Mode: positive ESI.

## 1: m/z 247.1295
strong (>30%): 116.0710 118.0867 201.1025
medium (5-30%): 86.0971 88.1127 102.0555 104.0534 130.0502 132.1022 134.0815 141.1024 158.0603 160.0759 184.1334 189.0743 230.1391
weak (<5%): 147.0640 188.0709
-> Ion formula probably C10H19N2O5+. Likely class: Carboxylic acids and derivatives. (p = 0.55). RT 2.0 min.
Candidates for C10H18N2O5 [M+H]+, with the chance of each: gamma-glutamylvaline, CC(C)C(NC(=O)CCC(N)C(=O)O)C(=O)O 0.15; something else 0.85
Peaks: 86.0971 = C5H12N+; 88.1127 = C5H14N+; 102.0555 = C4H8NO2+; 116.0710 = C5H10NO2+; 118.0867 = C5H12NO2+; 130.0502 = C5H8NO3+; 132.1022 = C6H14NO2+; 134.0815 = C5H12NO3+; 141.1024 = C7H13N2O+; 158.0603 = C10H8NO+ (H11NO4 lost)

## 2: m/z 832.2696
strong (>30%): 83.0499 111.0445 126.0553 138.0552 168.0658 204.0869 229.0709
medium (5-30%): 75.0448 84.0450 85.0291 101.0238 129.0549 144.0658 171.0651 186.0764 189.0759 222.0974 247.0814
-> By mass alone: 168.0658 C8H10NO3+, 144.0658 C6H10NO3+, 138.0552 C7H8NO2+, 129.0549 C6H9O3+, 126.0553 C6H8NO2+, 111.0445 C6H7O2+, 101.0238 C4H5O3+, 85.0291 C4H5O2+, 84.0450 C4H6NO+, 83.0499 C5H7O+, 75.0448 C3H7O2+. No confident formula. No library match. RT 2.7 min.

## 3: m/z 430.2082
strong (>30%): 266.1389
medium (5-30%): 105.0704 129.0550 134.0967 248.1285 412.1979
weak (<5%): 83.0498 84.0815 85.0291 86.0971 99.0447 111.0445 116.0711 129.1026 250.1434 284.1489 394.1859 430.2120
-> Mass differences fit H2O to 412.1979. Formula candidates: C20H32NO9+, score 0.82. Under C20H32NO9+: fragment formulas: 412.1979 C20H30NO8+, 266.1389 C14H20NO4+, 248.1285 C14H18NO3+, 134.0967 C9H12N+, 129.0550 C6H9O3+, 116.0711 C5H10NO2+, 111.0445 C6H7O2+, 105.0704 C8H9+, 84.0815 C5H10N+, 83.0498 C5H7O+. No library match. RT 2.1 min.

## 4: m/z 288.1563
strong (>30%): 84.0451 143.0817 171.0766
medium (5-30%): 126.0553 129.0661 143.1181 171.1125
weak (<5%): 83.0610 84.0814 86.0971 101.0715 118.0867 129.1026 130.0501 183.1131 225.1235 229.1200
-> C12H22N3O5+; most likely C12H21N3O5 as [M+H]+. No structure assigned. Likely class: Carboxylic acids and derivatives. (p = 0.80). RT 2.1 min.
Candidates for C12H21N3O5 [M+H]+, with the chance of each: CCCC(NC(=O)C(CCC(N)=O)NC(C)=O)C(=O)O (in silico) 0.11; something else 0.89
Peaks: 84.0451 = C4H6NO+; 118.0867 = C5H12NO2+; 126.0553 = C6H8NO2+; 129.0661 = C5H9N2O2+; 143.0817 = C6H11N2O2+; 143.1181 = C7H15N2O+; 171.0766 = C7H11N2O3+; 171.1125 = C8H15N2O2+; 183.1131 = C9H15N2O2+

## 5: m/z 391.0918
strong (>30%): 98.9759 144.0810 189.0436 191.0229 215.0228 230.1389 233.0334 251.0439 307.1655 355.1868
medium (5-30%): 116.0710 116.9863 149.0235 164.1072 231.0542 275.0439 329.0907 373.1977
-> By mass alone: 144.0810 C10H10N+, 116.0710 C5H10NO2+. No confident formula. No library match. RT 2.3 min.

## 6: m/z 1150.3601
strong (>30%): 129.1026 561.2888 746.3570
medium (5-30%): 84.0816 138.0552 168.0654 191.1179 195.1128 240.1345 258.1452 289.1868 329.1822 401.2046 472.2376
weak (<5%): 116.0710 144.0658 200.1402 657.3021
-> Tentatively CC(=O)NC1C(OP(=O)(O)OP(=O)(O)OCC2OC(n3ccc(O)nc3=O)C(O)C2O)OC(CO)C(O)C1OC(C)C(=O)NC(C)C(=O)NC(CCC(=O)NC(CCCCN)C(=O)NC(C)C(=O)NC(C)C(=O)O)C(=O)O or a related isomer (C40H65N9O26P2, [M+H]+). (p = 0.69). RT 1.8 min.
Candidates for C40H65N9O26P2 [M+H]+, with the chance of each: CC(=O)NC1C(OP(=O)(O)OP(=O)(O)OCC2OC(n3ccc(O)nc3=O)C(O)C2O)OC(CO)C(O)C1OC(C)C(=O)NC(C)C(=O)NC(CCC(=O)NC(CCCCN)C(=O)NC(C)C(=O)NC(C)C(=O)O)C(=O)O 0.69; something else 0.31
Peaks: 84.0816 = C5H10N+; 129.1026 = C6H13N2O+; 144.0658 = C6H10NO3+; 200.1402 = C9H18N3O2+

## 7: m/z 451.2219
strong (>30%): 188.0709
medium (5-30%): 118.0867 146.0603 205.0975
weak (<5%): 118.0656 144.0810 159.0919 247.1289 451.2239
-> By mass alone: 118.0867 C5H12NO2+. Formula candidates: C26H31N2O5+, score 0.30. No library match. RT 1.9 min.

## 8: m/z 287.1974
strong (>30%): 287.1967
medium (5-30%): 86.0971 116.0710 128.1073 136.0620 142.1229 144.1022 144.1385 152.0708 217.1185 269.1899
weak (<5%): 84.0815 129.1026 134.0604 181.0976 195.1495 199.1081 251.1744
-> Ion formula probably C14H27N2O4+. This scan alone may not settle the call. (p = 0.55). RT 2.6 min.
Peaks: 84.0815 = C5H10N+; 86.0971 = C5H12N+; 116.0710 = C5H10NO2+; 128.1073 = C7H14NO+; 129.1026 = C6H13N2O+; 134.0604 = C8H8NO+; 142.1229 = C8H16NO+; 144.1022 = C7H14NO2+; 144.1385 = C8H18NO+; 152.0708 = C8H10NO2+; 195.1495 = C11H19N2O+ (C3H8O3 lost); 199.1081 = C9H15N2O3+ (C5H12O lost); 217.1185 = C9H17N2O4+ (C5H10 lost); 287.1967 = C14H27N2O4+ precursor

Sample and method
Source: Mus musculus
MS platform: Q Exactive
Study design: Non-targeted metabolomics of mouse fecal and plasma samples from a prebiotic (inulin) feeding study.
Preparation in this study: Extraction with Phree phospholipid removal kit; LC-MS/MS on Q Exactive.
Treatment: inulin prebiotic
Material: feces
Extract: Phree phospholipid removal kit
Study: Plasma and Fecal Samples
Keywords: metabolomics, plasma
